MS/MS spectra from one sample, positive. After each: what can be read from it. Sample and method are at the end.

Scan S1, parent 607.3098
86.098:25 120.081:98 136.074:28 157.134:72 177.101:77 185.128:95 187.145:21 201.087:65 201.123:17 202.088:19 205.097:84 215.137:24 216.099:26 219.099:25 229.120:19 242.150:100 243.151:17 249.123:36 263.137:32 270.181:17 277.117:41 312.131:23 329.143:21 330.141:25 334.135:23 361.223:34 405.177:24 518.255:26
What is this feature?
Peaks explained: 242.150 C11H20N3O3+, 185.128 C9H17N2O2+, 120.081 C8H10N+. Likely formula C28H42N6O9 ([M+H]+, ion C28H43N6O9+). Observed at 220 s.
Structure candidates for C28H42N6O9 [M+H]+, most likely first: CC(C)CC(NC(=O)C(C)N)C(=O)NCC(=O)NC(Cc1ccccc1)C(=O)NC(CCC(=O)O)C(=O)NC(C)C(=O)O (in silico) (11%) | other (89%)

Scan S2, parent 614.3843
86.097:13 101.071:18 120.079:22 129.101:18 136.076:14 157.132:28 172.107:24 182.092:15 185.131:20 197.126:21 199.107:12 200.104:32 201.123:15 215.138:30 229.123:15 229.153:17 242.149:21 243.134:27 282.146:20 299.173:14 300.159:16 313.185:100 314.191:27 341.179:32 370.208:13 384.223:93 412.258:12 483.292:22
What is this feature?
Fragment formulas: 384.223 C17H30N5O5+, 282.146 C14H16N7+, 243.134 C12H15N6+, 242.149 C11H20N3O3+, 215.138 C10H19N2O3+, 172.107 C7H14N3O2+. [M+H]+ of C28H51N7O8; a weak lead is CCC(C)C(NC(=O)C(NC(=O)C(C)NC(=O)C(C)N)C(C)C)C(=O)NC(CCC(N)=O)C(=O)NC(CC(C)C)C(=O)O or something close to it. Class: Carboxylic acids and derivatives. Observed at 221 s.

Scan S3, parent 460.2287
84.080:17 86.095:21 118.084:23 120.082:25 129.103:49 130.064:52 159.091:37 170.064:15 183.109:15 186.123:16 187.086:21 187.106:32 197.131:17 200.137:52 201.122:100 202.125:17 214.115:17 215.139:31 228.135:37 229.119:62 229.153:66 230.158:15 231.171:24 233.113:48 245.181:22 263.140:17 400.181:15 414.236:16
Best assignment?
Fragments with one fitting formula: 159.091 C10H11N2+. Often a marker: 159.091 (tryptophan immonium); isomers are possible. Observed at 222 s.

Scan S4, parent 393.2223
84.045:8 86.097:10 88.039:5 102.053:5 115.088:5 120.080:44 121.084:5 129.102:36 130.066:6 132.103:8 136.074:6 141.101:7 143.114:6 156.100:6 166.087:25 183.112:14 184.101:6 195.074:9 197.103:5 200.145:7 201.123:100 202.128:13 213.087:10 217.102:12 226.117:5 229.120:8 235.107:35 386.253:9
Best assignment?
Fragments with one fitting formula: 129.102 C6H13N2O+, 86.097 C5H12N+, 84.045 C4H6NO+. Observed at 222 s.

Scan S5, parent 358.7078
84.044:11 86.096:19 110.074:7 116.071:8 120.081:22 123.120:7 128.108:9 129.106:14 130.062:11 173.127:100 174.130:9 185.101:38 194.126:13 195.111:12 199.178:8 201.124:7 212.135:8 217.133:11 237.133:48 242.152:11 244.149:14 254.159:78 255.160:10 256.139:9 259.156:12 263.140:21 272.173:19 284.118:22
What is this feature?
Fragments with one fitting formula: 120.081 C8H10N+, 86.096 C5H12N+, 84.044 C4H6NO+. Often a marker: 120.081 (phenylalanine immonium), 86.096 (leucine or isoleucine immonium); isomers are possible. Observed at 223 s.

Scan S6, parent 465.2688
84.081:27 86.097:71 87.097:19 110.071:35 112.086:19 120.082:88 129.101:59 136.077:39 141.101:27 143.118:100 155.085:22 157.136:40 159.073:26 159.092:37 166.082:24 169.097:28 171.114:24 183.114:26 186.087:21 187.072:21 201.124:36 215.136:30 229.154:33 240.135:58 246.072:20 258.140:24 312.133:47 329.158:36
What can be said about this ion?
Best ion formula, uncertain: C23H37N4O6+. Observed at 223 s.

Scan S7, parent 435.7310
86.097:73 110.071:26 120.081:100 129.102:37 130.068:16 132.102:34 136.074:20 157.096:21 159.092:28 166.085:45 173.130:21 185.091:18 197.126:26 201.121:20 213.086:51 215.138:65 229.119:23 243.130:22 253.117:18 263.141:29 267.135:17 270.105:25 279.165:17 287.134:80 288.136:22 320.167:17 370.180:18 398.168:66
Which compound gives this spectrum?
Fragments with one fitting formula: 129.102 C6H13N2O+, 120.081 C8H10N+, 86.097 C5H12N+. Often a marker: 120.081 (phenylalanine immonium), 86.097 (leucine or isoleucine immonium); isomers are possible. Observed at 223 s.

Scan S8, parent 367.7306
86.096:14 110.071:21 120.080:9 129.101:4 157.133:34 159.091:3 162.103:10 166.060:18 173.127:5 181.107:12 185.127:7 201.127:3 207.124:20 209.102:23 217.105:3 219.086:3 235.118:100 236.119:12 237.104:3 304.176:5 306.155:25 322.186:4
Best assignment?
Fragments with one fitting formula: 157.133 C8H17N2O+, 120.080 C8H10N+, 86.096 C5H12N+. Observed at 224 s.

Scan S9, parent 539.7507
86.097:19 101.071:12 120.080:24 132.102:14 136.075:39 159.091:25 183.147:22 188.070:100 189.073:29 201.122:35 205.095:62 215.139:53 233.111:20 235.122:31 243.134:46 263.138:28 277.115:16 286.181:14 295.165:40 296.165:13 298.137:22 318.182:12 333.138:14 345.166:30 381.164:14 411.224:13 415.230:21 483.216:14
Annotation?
Fragments with one fitting formula: 159.091 C10H11N2+, 136.075 C8H10NO+, 120.080 C8H10N+. Often a marker: 159.091 (tryptophan immonium), 136.075 (tyrosine immonium), 120.080 (phenylalanine immonium); isomers are possible. Observed at 224 s.

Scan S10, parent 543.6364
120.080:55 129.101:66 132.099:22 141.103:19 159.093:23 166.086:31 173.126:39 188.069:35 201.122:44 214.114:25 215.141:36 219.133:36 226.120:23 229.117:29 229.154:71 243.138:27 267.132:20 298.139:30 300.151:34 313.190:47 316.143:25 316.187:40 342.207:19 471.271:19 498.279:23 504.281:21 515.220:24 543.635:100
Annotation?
Fragments with one fitting formula: 166.086 C9H12NO2+, 120.080 C8H10N+. Often a marker: 120.080 (phenylalanine immonium); isomers are possible. Observed at 225 s.

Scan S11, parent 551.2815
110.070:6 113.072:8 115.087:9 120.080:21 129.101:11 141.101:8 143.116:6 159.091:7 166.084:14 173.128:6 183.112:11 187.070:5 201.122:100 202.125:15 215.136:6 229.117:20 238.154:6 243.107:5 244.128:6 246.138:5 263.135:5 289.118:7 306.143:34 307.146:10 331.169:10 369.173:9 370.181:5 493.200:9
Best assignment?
Peaks explained: 306.143 C15H20N3O4+, 201.122 C9H17N2O3+. Likely formula C25H38N6O8 ([M+H]+, ion C25H39N6O8+). Observed at 226 s.

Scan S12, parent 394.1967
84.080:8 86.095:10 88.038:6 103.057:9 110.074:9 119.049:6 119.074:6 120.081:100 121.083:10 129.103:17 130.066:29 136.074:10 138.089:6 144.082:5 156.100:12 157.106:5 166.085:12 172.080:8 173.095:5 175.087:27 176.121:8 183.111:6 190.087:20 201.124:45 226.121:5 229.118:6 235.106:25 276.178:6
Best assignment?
Likely formula C19H27N3O6 ([M+H]+, ion C19H28N3O6+). A better scan would help confirm this. Observed at 226 s.
Structure candidates for C19H27N3O6 [M+H]+, most likely first: Asp-Leu-Phe, CC(C)CC(NC(=O)C(N)CC(=O)O)C(=O)NC(Cc1ccccc1)C(=O)O (11%) | Asp-Ile-Phe, CCC(C)C(NC(=O)C(N)CC(=O)O)C(=O)NC(Cc1ccccc1)C(=O)O (5%) | Glu-Val-Phe, CC(C)C(NC(=O)C(N)CCC(=O)O)C(=O)NC(Cc1ccccc1)C(=O)O (3%) | other (81%)

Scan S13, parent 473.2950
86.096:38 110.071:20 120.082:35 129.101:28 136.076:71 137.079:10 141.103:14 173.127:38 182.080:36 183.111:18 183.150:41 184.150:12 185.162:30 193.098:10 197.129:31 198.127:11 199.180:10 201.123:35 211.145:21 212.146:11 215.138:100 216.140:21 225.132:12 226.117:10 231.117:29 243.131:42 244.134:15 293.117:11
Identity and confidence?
Ion formula C22H41N4O7+; adduct and structure open. A better scan would help confirm this. Observed at 226 s.

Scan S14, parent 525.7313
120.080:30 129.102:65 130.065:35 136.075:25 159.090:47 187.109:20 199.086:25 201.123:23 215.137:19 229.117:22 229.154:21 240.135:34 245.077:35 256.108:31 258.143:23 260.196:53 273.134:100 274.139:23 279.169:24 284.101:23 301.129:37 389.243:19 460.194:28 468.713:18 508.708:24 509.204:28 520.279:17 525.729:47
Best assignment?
Fragments with one fitting formula: 130.065 C9H8N+, 129.102 C6H13N2O+, 120.080 C8H10N+. Often a marker: 130.065 (indole methylene), 120.080 (phenylalanine immonium); isomers are possible. Observed at 227 s.

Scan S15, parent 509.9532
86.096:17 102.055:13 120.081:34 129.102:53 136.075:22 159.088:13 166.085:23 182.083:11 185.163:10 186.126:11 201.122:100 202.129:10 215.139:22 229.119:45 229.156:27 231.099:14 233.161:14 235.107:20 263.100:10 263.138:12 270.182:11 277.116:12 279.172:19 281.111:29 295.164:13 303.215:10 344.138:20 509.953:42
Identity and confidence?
Fragments with one fitting formula: 136.075 C8H10NO+, 129.102 C6H13N2O+, 120.081 C8H10N+. Often a marker: 136.075 (tyrosine immonium), 120.081 (phenylalanine immonium); isomers are possible. Observed at 227 s.

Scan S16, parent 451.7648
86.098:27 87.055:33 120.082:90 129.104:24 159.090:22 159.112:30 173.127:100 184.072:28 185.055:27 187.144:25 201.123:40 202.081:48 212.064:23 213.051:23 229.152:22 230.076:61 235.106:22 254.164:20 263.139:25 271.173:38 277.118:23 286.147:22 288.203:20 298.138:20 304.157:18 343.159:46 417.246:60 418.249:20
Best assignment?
Fragments with one fitting formula: 87.055 C3H7N2O+. Observed at 227 s.

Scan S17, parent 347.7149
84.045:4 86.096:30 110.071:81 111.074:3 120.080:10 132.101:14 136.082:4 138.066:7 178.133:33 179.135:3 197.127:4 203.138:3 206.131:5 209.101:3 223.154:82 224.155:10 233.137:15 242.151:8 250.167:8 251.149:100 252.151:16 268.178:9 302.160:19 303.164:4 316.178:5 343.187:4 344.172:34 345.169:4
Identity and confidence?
Fragments with one fitting formula: 138.066 C6H8N3O+, 120.080 C8H10N+, 86.096 C5H12N+. Often a marker: 86.096 (leucine or isoleucine immonium); isomers are possible. Observed at 228 s.

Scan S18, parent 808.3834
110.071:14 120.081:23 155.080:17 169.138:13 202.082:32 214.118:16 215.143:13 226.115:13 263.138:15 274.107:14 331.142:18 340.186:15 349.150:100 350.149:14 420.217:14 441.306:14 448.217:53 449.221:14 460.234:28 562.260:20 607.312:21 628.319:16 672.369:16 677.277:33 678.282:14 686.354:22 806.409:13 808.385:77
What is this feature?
Neutral losses: C6H12O6 to 628.319. Fragments with one fitting formula: 120.081 C8H10N+, 110.071 C5H8N3+. Often a marker: 120.081 (phenylalanine immonium); isomers are possible. Observed at 229 s.

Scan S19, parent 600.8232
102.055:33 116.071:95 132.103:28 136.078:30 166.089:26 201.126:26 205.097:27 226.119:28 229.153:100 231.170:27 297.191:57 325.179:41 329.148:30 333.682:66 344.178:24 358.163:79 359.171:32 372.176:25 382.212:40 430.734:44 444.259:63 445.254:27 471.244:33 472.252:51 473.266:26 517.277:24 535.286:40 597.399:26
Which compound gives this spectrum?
Fragments with one fitting formula: 116.071 C5H10NO2+, 102.055 C4H8NO2+. Observed at 229 s.

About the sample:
Sample origin: Homo sapiens
Instrument: maXis
Extract: ethyl acetate and methanol
Clinical group: cystic fibrosis
Method: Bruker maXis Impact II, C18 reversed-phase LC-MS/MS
Material: sputum
Data set: Longitudinal CF Sputum Samples
Repository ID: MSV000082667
